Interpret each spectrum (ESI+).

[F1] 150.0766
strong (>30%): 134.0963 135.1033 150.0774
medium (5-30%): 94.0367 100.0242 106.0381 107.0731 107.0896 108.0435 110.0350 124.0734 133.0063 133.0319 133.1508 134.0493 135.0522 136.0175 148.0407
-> Not annotated. Elutes at 18 s.

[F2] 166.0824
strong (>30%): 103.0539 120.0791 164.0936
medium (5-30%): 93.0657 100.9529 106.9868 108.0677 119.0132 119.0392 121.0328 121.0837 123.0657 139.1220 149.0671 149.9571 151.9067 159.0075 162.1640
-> Unassigned. Elutes at 23 s.

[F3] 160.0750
strong (>30%): 130.0645 [C9H8N+] 160.0752 [precursor]
medium (5-30%): 100.9508 103.0542 [C8H7+] 113.9609 115.0514 117.0577 118.0590 118.9676 131.0687 132.0812 [C9H10N+] 141.0549 141.9618 142.0598 143.0732 146.0687 158.0569 158.1513
-> Best ion formula, uncertain: C10H10NO+. Confidence 0.66. Elutes at 48 s.
Chance of each structure for C10H9NO [M+H]+: tiliquinol, Cc1ccc(O)c2ncccc12 9%; quinolin-4-ylmethanol, OCc1ccnc2ccccc12 5%; other 86%

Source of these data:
Source given for the study: mixed oral bacterial isolates
Instrument: maXis
Preparation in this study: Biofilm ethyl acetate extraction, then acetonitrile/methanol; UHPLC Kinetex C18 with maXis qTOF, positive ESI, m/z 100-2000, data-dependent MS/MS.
Sample: material: biofilm extract
Dataset: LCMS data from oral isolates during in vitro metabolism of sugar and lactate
